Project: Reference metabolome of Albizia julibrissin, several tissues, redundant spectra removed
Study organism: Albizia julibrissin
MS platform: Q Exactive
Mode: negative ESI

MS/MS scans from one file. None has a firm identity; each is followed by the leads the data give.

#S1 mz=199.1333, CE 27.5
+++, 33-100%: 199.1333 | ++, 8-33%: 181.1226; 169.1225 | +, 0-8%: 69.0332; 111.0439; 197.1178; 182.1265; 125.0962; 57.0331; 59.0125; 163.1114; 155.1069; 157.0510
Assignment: Neutral losses: H2O to 181.1226, CH2O to 169.1225.

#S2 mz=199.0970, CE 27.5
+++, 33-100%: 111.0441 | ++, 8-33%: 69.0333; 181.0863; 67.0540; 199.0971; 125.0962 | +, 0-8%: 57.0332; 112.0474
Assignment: Neutral losses: H2O to 181.0863, C5H8O4 to 67.0540.

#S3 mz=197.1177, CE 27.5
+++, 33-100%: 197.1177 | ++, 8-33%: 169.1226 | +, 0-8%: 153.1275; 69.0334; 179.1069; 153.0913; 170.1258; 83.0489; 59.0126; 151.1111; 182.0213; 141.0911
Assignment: Neutral losses: H2O to 179.1069, CO to 169.1226, CO2 to 153.1275.

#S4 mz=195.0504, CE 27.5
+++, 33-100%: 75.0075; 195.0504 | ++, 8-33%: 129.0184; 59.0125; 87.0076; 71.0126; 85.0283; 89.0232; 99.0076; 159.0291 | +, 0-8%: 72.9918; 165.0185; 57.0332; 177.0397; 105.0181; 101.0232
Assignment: Best ion formula, uncertain: C6H11O7-. The call may need more than this one scan.

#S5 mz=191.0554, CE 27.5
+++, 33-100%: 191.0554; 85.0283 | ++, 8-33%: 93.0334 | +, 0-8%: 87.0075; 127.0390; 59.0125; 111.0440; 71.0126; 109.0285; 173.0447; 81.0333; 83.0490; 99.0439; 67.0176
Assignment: Best ion formula, uncertain: C7H11O6-. The call may need more than this one scan.

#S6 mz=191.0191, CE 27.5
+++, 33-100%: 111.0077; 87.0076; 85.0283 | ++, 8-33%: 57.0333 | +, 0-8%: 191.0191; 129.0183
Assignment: Best ion formula, uncertain: C6H7O7-. The call may need more than this one scan.

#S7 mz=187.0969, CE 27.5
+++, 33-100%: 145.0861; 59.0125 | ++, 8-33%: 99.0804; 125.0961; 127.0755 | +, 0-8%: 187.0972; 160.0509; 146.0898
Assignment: Neutral losses: C2H2O to 145.0861, C2H4O2 to 127.0755.

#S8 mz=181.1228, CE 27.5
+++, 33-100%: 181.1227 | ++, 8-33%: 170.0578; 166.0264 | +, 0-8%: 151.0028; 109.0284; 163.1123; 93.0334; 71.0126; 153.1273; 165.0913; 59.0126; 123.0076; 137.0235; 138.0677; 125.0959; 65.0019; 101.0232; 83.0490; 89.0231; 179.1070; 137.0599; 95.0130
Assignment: Neutral losses: H2O to 163.1123, CO to 153.1273. Small ions: 138.0677 C6H8N3O-.

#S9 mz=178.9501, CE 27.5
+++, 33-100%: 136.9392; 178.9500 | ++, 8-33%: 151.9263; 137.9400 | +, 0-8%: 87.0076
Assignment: Likely inorganic or metal-containing ion. Confidence 0.80.

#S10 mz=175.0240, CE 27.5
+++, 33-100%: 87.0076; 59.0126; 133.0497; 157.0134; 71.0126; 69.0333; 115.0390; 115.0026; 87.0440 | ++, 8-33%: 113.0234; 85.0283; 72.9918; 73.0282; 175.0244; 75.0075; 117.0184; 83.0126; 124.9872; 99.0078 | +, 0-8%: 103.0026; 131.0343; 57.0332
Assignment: Best ion formula, uncertain: C6H7O6-.

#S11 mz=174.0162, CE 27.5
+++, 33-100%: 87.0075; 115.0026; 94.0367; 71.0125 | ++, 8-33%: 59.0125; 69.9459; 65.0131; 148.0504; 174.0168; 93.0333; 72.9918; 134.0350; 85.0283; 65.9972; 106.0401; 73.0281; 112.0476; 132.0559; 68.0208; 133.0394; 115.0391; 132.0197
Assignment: No confident match or formula.

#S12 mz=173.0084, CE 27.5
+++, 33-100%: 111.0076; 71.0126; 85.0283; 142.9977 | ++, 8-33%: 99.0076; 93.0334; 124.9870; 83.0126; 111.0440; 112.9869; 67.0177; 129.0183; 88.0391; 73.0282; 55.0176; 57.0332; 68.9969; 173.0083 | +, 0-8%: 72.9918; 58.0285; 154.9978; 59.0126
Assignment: Neutral losses: CH2O to 142.9977, CO2 to 129.0183, C2H4O2 to 112.9869, C2H2O3 to 99.0076.

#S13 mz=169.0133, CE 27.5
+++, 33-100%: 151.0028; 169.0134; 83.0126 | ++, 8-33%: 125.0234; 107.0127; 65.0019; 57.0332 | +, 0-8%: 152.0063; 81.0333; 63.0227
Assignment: Neutral losses: H2O to 151.0028, CO2 to 125.0234, C3H2O3 to 83.0126.

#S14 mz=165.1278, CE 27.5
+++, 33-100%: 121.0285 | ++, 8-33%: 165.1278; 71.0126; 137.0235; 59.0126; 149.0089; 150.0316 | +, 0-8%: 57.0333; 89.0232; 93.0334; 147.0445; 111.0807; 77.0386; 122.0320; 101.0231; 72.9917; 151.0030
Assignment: Best ion formula, uncertain: C11H17O-. The call may need more than this one scan. Much of the strong signal is not assigned to this ion.

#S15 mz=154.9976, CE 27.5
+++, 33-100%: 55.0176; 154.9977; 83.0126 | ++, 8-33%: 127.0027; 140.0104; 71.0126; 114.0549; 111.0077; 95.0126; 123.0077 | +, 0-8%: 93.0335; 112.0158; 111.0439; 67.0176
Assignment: Neutral losses: CO to 127.0027, CO2 to 111.0077.

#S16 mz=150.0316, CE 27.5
+++, 33-100%: 150.0313 [C6H4N3O2- precursor]; 136.0157 | ++, 8-33%: 123.0442; 133.0146; 108.0204 [C4H2N3O- loss of C2H2O]; 126.0298 | +, 0-8%: 122.0367 [C5H4N3O- loss of CO]; 123.0081 [C4HN3O2-•]; 121.0286 [C5H3N3O-•]; 123.0185; 65.0132; 109.0397; 65.9973; 71.0126; 95.0127; 107.0489; 67.0288; 93.0333; 137.0235; 139.0393; 107.0353; 66.0085
Assignment: C6H4N3O2-; most likely C6H5N3O2 as [M-H]-. No structure assigned. Confidence 0.76.

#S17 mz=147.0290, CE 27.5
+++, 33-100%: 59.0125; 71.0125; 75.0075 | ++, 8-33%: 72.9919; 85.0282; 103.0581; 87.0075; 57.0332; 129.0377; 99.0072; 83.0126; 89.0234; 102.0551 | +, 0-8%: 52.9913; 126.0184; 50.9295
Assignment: Neutral losses: C2H4O2 to 87.0075, CH2O2 + H2O to 83.0126.

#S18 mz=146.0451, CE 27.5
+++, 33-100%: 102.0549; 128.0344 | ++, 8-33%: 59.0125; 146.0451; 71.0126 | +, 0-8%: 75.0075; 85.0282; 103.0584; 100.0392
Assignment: Neutral losses: H2O to 128.0344, CO2 to 102.0549.

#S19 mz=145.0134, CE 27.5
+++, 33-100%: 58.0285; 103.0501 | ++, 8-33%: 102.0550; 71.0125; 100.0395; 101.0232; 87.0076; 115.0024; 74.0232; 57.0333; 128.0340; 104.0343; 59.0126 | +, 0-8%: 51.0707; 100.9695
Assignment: Neutral losses: CH2O to 115.0024, CO2 to 101.0232, C2H2O3 to 71.0125.

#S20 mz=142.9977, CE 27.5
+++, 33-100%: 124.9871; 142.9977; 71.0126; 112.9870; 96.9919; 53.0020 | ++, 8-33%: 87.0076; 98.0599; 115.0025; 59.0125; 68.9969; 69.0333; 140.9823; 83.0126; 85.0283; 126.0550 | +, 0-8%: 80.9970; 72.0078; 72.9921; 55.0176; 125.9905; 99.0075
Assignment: Neutral losses: H2O to 124.9871, CO to 115.0025, CH2O to 112.9870, CH2O2 to 96.9919.

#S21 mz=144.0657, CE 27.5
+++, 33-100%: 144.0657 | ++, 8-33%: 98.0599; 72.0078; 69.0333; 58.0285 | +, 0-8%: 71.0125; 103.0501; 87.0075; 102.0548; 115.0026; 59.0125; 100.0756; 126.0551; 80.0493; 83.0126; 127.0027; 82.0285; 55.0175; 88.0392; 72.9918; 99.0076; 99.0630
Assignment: Neutral losses: C2H2O to 102.0548, CO2 to 100.0756, CH2O2 to 98.0599, C2H5NO2 to 69.0333.

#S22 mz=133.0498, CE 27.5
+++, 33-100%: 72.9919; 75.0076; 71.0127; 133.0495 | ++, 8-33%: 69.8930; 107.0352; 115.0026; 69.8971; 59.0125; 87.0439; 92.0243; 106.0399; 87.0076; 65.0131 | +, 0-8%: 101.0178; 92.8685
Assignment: Neutral losses: CH2O2 to 87.0439. Small ions: 107.0352 C3H7O4-.
